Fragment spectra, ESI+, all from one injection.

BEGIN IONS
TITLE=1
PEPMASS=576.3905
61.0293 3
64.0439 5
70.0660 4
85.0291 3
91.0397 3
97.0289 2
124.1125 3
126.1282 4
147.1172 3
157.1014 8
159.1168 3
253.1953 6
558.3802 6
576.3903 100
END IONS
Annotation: Tentatively 3beta-{O-glucopyranosyloxy}-22alphaN-spirosol-5-ene, CC1CCC2(NC1)OC1CC3C4CC=C5CC(OC6OC(CO)C(O)C(O)C6O)CCC5(C)C4CCC3(C)C1C2C or a related isomer (C33H53NO7, [M+H]+). Class: Steroids and steroid derivatives. Confidence 0.58.
Peak assignments: 576.3903 C33H54NO7+ (precursor); 558.3802 C33H52NO6+ loss of H2O; 253.1953 C19H25+; 159.1168 C12H15+; 157.1014 C12H13+; 147.1172 C11H15+; 126.1282 C8H16N+; 124.1125 C8H14N+; 97.0289 C5H5O2+; 91.0397 C3H7O3+; 85.0291 C4H5O2+; 70.0660 C4H8N+; 61.0293 C2H5O2+
Ranked candidates for C33H53NO7 [M+H]+: 3beta-{O-glucopyranosyloxy}-22alphaN-spirosol-5-ene, CC1CCC2(NC1)OC1CC3C4CC=C5CC(OC6OC(CO)C(O)C(O)C6O)CCC5(C)C4CCC3(C)C1C2C 0.58; CC1CC(O)C2C(C)C3C(CC4C5CC=C6CC(OC7OC(CO)C(O)C(O)C7O)CCC6(C)C5CCC43C)N2C1 0.04; other 0.38

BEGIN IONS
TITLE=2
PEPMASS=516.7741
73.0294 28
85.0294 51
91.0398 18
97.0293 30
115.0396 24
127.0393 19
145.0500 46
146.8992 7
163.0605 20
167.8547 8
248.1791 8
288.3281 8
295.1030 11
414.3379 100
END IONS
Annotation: By mass alone: 163.0605 C6H11O5+, 145.0500 C6H9O4+, 127.0393 C6H7O3+, 115.0396 C5H7O3+. Commonly read as 163.0605 (hexose oxonium), though other structures fit. Formula: undetermined. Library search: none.

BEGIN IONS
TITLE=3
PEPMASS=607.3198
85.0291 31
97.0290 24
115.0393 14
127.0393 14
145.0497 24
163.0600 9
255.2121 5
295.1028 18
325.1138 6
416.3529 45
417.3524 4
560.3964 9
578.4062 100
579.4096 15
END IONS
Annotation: By mass alone: 145.0497 C6H9O4+, 127.0393 C6H7O3+, 115.0393 C5H7O3+, 97.0290 C5H5O2+. Formula: undetermined. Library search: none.

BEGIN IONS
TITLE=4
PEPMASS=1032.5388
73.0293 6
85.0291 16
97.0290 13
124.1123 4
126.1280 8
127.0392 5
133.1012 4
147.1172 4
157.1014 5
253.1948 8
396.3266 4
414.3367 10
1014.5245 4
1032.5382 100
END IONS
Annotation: Likely Dehydrotomatine, CC1CCC2(NC1)OC1CC3C4CC=C5CC(OC6OC(CO)C(OC7OC(CO)C(O)C(OC8OCC(O)C(O)C8O)C7OC7OC(CO)C(O)C(O)C7O)C(O)C6O)CCC5(C)C4CCC3(C)C1C2C or a close isomer (C50H81NO21, [M+H]+). Class: Steroids and steroid derivatives. Confidence 0.86.
Peak assignments: 1032.5382 C50H82NO21+ (precursor); 414.3367 C27H44NO2+; 396.3266 C27H42NO+; 253.1948 C19H25+; 157.1014 C12H13+; 147.1172 C11H15+; 133.1012 C10H13+; 127.0392 C6H7O3+; 126.1280 C8H16N+; 124.1123 C8H14N+; 97.0290 C5H5O2+; 85.0291 C4H5O2+; 73.0293 C3H5O2+
Ranked candidates for C50H81NO21 [M+H]+: Dehydrotomatine, CC1CCC2(NC1)OC1CC3C4CC=C5CC(OC6OC(CO)C(OC7OC(CO)C(O)C(OC8OCC(O)C(O)C8O)C7OC7OC(CO)C(O)C(O)C7O)C(O)C6O)CCC5(C)C4CCC3(C)C1C2C 0.11; other 0.89

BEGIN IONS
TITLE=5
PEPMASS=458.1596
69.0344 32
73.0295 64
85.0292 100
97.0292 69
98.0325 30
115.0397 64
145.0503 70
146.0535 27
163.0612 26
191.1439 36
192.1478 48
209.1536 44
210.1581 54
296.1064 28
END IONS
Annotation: Best ion formula, uncertain: C17H29O14+. What was isolated is the M+1 isotope of that ion. Confidence 0.79.

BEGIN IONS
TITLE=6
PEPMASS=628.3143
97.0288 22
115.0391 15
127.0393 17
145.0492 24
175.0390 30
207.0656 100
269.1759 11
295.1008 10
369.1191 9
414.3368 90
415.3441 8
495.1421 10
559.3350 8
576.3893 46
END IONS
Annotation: By mass alone: 127.0393 C6H7O3+, 115.0391 C5H7O3+, 97.0288 C5H5O2+. Formula: undetermined. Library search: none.

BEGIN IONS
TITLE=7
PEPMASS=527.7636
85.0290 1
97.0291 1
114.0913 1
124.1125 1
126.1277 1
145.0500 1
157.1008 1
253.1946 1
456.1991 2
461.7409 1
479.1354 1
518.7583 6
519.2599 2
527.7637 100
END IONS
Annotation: By mass alone: 145.0500 C6H9O4+, 126.1277 C8H16N+, 124.1125 C8H14N+, 114.0913 C6H12NO+, 97.0291 C5H5O2+, 85.0290 C4H5O2+. Formula: undetermined. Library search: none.

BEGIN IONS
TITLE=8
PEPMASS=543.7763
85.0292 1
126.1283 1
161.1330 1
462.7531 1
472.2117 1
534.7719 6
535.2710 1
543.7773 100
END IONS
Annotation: By mass alone: 161.1330 C12H17+, 126.1283 C8H16N+. Formula: undetermined. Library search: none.
